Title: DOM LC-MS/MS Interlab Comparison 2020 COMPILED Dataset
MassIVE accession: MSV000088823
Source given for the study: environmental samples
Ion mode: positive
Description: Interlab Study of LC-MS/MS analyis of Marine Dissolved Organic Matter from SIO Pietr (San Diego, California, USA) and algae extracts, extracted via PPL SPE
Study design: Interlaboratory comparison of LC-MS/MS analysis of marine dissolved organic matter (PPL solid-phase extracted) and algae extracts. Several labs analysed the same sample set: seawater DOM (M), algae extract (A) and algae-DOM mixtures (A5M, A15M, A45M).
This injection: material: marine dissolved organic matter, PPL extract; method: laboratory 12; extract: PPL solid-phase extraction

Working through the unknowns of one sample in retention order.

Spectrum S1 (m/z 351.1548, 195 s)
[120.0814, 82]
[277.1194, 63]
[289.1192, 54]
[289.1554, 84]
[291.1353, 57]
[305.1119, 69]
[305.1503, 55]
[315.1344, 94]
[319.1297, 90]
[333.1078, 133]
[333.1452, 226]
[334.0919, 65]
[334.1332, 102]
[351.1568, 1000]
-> Ion formula probably C17H23N2O6+. Confidence 0.84.
Peaks: 120.0814: C8H10N+; 277.1194: C14H17N2O4+ loss of C3H6O2; 289.1192: C15H17N2O4+ loss of C2H6O2; 289.1554: C16H21N2O3+ loss of CH2O3; 291.1353: C15H19N2O4+ loss of C2H4O2; 305.1503: C16H21N2O4+ loss of CH2O2; 315.1344: C17H19N2O4+ loss of 2 H2O; 319.1297: C16H19N2O5+ loss of CH4O; 333.1452: C17H21N2O5+ loss of H2O; 351.1568: C17H23N2O6+ (precursor)

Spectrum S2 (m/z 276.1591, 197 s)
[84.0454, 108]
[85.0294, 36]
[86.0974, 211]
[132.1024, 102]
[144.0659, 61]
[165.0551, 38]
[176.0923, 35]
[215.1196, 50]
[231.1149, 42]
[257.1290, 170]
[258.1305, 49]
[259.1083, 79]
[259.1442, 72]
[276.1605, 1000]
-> C16H22NO3+; most likely C16H21NO3 as [M+H]+. No structure assigned. A better scan would help confirm this. Confidence 0.74.
Peaks: 84.0454: C4H6NO+; 85.0294: C4H5O2+; 86.0974: C5H12N+; 132.1024: C6H14NO2+; 144.0659: C6H10NO3+; 165.0551: C9H9O3+; 276.1605: C16H22NO3+ (precursor)

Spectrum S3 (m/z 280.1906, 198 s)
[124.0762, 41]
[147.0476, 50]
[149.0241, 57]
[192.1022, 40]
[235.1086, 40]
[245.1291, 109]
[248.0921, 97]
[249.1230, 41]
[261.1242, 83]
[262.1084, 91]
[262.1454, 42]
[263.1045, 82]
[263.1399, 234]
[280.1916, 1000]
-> Ion formula probably C16H26NO3+. The call may need more than this one scan.

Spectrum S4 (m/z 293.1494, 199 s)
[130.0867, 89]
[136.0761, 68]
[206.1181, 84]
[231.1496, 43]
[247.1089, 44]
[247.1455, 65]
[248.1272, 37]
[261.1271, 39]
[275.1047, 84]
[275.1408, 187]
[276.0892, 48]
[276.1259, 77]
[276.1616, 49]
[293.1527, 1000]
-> C15H21N2O4+; most likely C15H20N2O4 as [M+H]+. No structure assigned. Confidence 0.74.
Ranked candidates for C15H20N2O4 [M+H]+: Bripiodionen, CC(C)C1OC(=C2C(=O)C(CC(N)=O)N=C2O)C=CC1C, p=13%; something else, p=87%
Peaks: 130.0867: C6H12NO2+; 136.0761: C8H10NO+; 206.1181: C12H16NO2+ loss of C3H5NO2; 231.1496: C14H19N2O+ loss of CH2O3; 247.1089: C13H15N2O3+ loss of C2H6O; 247.1455: C14H19N2O2+ loss of CH2O2; 275.1408: C15H19N2O3+ loss of H2O; 293.1527: C15H21N2O4+ (precursor)

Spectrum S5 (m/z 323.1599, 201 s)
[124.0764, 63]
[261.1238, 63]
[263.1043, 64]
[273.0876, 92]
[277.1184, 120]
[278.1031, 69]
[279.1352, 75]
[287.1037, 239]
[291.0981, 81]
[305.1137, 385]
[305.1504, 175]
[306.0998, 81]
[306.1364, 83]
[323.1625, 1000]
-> Ion formula probably C16H23N2O5+. The call may need more than this one scan.

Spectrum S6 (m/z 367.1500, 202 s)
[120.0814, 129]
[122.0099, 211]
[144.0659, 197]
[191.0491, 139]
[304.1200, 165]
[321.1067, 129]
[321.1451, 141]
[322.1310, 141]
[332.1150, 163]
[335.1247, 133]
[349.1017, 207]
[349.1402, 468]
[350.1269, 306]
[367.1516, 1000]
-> Ion formula probably C17H23N2O7+. Confidence 0.84.
Peaks: 120.0814: C8H10N+; 122.0099: C2H4NO5+; 144.0659: C6H10NO3+; 304.1200: C16H18NO5+ loss of CH5NO2; 321.1451: C16H21N2O5+ loss of CH2O2; 322.1310: C16H20NO6+ loss of CH3NO; 332.1150: C17H18NO6+ loss of H2O + NH3; 335.1247: C16H19N2O6+ loss of CH4O; 349.1402: C17H21N2O6+ loss of H2O; 367.1516: C17H23N2O7+ (precursor)

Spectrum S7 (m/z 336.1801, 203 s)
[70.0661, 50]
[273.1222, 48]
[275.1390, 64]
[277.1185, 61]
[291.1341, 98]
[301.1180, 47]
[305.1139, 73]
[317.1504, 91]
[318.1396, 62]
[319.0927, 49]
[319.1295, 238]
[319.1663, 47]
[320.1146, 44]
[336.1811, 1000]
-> Ion formula probably C18H26NO5+. The call may need more than this one scan.

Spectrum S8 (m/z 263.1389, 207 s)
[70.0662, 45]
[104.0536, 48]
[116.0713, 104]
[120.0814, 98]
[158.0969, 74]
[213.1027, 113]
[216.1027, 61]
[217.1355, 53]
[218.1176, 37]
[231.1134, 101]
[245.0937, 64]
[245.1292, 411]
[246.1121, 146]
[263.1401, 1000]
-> C14H19N2O3+; most likely C14H18N2O3 as [M+H]+. No structure assigned. Confidence 0.83.
Ranked candidates for C14H18N2O3 [M+H]+: Prolylyphenylalanine, O=C(O)C(Cc1ccccc1)NC(=O)C1CCCN1, p=15%; CC(CC(=O)O)NCCc1c[nH]c2ccc(O)cc12, p=10%; something else, p=75%
Peaks: 70.0662: C4H8N+; 116.0713: C5H10NO2+; 120.0814: C8H10N+; 158.0969: C11H12N+; 213.1027: C13H13N2O+ loss of CH6O2; 216.1027: C13H14NO2+ loss of CH5NO; 217.1355: C13H17N2O+ loss of CH2O2; 218.1176: C13H16NO2+ loss of CH3NO; 231.1134: C13H15N2O2+ loss of CH4O; 245.1292: C14H17N2O2+ loss of H2O; 263.1401: C14H19N2O3+ (precursor)
